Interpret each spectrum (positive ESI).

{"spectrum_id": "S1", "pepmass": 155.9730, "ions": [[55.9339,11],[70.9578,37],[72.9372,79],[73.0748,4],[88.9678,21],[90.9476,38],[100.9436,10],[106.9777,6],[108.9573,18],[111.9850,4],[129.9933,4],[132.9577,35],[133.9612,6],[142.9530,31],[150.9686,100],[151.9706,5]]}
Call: Reads as inorganic or metal-containing ion. RT 1.7 min.

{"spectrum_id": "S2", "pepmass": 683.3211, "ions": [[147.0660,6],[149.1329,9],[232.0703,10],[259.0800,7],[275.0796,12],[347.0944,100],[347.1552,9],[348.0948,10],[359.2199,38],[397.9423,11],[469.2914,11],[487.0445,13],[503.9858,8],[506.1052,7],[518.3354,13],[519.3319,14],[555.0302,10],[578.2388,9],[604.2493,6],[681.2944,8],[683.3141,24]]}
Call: Ion formula probably C32H52NaO14+. RT 3.0 min.
Fragment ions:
147.0660 C6H11O4+
149.1329 C11H17+
232.0703 C11H13NaO4+•
347.1552 C12H27O11+
519.3319 C30H47O7+

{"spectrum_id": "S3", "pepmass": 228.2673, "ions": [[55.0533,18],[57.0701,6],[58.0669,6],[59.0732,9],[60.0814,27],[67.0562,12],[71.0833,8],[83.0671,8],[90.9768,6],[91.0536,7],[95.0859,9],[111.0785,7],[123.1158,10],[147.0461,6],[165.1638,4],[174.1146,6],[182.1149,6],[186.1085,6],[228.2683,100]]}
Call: Composition C15H34N+; not identified further. RT 3.7 min.

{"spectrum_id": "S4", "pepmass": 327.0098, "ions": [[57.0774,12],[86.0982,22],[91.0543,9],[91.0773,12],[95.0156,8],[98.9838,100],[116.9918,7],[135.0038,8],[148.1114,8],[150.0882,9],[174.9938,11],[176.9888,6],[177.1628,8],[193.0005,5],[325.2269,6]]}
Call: Low-mass fragments fit 91.0543 C7H7+. RT 4.1 min.

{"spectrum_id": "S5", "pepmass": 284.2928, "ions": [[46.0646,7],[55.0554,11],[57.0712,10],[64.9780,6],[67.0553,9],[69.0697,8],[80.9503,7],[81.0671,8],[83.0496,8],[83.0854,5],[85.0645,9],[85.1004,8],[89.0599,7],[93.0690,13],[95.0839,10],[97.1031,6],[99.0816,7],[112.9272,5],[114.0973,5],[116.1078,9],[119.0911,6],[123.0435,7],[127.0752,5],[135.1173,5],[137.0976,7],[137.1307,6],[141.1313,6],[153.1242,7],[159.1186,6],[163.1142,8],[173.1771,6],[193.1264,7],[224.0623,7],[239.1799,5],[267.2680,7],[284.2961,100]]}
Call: Ion formula probably C18H38NO+. A better scan would help confirm this. RT 13.4 min.

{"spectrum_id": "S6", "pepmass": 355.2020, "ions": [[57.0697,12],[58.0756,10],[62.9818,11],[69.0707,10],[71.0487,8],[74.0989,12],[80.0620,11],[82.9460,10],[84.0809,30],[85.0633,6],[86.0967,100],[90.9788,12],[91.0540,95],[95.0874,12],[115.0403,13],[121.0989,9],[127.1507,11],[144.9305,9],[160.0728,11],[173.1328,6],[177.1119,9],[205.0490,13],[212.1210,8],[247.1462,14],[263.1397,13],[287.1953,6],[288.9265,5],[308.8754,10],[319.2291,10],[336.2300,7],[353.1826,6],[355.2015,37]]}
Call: Composition C21H27N2O3+; not identified further. A better scan would help confirm this. RT 14.0 min.
Fragment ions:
57.0697 C4H9+
69.0707 C5H9+
71.0487 C4H7O+
84.0809 C5H10N+
85.0633 C5H9O+
86.0967 C5H12N+
91.0540 C7H7+
115.0403 C8H5N+•
173.1328 C13H17+
247.1462 C19H19+
263.1397 C14H19N2O3+ (loss of C7H8)
355.2015 C21H27N2O3+ (precursor)

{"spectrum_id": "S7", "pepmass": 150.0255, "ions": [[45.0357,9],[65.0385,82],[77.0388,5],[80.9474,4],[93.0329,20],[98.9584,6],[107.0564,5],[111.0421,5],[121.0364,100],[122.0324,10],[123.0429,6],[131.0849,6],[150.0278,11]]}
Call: Low-mass fragments fit 77.0388 C6H5+. RT 14.1 min.

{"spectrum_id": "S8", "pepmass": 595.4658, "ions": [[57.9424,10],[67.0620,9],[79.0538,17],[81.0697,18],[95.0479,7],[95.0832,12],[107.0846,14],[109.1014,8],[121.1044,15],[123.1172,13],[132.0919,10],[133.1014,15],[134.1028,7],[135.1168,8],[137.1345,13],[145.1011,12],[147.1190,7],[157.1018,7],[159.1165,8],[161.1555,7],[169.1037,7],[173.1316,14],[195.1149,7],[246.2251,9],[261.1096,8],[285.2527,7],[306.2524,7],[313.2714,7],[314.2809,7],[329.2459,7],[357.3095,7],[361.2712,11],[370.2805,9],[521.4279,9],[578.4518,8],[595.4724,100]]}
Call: Ion formula probably C39H63O4+. A better scan would help confirm this. RT 15.2 min.
Fragment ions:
79.0538 C6H7+
81.0697 C6H9+
95.0479 C6H7O+
107.0846 C8H11+
109.1014 C8H13+
123.1172 C9H15+
132.0919 C10H12+•
133.1014 C10H13+
135.1168 C10H15+
145.1011 C11H13+
157.1018 C12H13+
159.1165 C12H15+
173.1316 C13H17+
195.1149 C15H15+
261.1096 C15H17O4+
306.2524 C20H34O2+•
313.2714 C19H37O3+
329.2459 C22H33O2+
361.2712 C23H37O3+
595.4724 C39H63O4+ (precursor)

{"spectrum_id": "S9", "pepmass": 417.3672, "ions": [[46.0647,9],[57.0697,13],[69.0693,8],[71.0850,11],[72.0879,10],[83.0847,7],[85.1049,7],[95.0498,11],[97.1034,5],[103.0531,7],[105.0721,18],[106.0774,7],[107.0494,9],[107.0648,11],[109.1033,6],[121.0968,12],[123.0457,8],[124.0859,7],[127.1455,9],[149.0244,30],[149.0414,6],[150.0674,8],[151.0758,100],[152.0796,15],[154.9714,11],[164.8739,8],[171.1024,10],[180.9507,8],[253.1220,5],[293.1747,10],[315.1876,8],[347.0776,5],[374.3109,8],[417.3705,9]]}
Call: Low-mass fragments fit 107.0494 C7H7O+, 95.0498 C6H7O+, 83.0847 C6H11+, 71.0850 C5H11+, 69.0693 C5H9+, 57.0697 C4H9+, 46.0647 C2H8N+. RT 16.3 min.

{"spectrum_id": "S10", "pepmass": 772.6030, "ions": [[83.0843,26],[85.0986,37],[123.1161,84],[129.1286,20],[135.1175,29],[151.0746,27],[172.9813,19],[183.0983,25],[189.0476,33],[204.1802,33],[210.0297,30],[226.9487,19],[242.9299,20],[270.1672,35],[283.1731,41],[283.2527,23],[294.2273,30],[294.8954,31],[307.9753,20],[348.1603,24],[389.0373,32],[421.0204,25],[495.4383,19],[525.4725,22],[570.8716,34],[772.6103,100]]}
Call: Low-mass fragments fit 135.1175 C10H15+, 123.1161 C9H15+, 83.0843 C6H11+. RT 20.9 min.

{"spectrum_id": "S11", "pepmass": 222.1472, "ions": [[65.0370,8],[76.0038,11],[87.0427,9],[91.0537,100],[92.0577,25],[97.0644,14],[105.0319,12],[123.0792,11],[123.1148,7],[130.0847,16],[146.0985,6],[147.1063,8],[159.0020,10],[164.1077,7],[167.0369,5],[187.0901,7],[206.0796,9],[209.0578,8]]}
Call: Ion formula probably C13H20NO2+. RT 24.9 min.
Fragment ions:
87.0427 C4H7O2+
91.0537 C7H7+
97.0644 C6H9O+
105.0319 C7H5O+
123.0792 C8H11O+ (loss of C5H9NO)
130.0847 C6H12NO2+ (loss of C7H8)
164.1077 C10H14NO+ (loss of C3H6O)

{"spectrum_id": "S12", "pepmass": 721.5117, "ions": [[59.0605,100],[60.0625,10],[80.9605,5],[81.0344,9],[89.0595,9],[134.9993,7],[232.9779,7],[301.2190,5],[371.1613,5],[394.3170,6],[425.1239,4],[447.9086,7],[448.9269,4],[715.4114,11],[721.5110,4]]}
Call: Low-mass fragments fit 89.0595 C4H9O2+, 81.0344 C5H5O+, 59.0605 C2H7N2+. RT 26.3 min.

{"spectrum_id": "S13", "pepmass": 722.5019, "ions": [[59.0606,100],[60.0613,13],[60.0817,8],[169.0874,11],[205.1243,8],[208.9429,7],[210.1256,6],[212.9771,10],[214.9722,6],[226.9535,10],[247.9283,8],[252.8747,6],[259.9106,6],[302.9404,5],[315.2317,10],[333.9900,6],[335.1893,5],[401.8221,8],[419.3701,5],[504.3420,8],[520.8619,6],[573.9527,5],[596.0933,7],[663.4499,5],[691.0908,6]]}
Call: Low-mass fragments fit 60.0817 C3H10N+, 59.0606 C2H7N2+. RT 27.4 min.

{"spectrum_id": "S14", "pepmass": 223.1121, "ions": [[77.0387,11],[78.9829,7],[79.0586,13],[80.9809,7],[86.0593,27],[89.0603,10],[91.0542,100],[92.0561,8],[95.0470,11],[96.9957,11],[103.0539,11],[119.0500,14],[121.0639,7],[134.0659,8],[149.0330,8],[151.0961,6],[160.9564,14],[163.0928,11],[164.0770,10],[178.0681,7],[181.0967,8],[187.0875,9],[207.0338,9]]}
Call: Low-mass fragments fit 103.0539 C8H7+, 91.0542 C7H7+, 89.0603 C4H9O2+, 86.0593 C4H8NO+, 77.0387 C6H5+. RT 27.8 min.

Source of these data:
Organism or sample type: Nepenthes x ventrata
Instrument: Bruker Daltonics maXis series
Study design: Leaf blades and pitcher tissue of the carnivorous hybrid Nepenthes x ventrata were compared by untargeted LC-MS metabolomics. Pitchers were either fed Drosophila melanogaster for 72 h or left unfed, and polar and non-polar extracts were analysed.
Run details: treatment: fed Drosophila melanogaster; time: 72 h; extract: non-polar (MTBE); material: leaf blade; method: diluted 1:10 injection, positive mode
Data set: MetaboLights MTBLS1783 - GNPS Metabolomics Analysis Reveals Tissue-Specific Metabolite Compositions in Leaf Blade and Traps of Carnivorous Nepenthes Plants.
Tags: GNPS Metabolomics MetaboLights
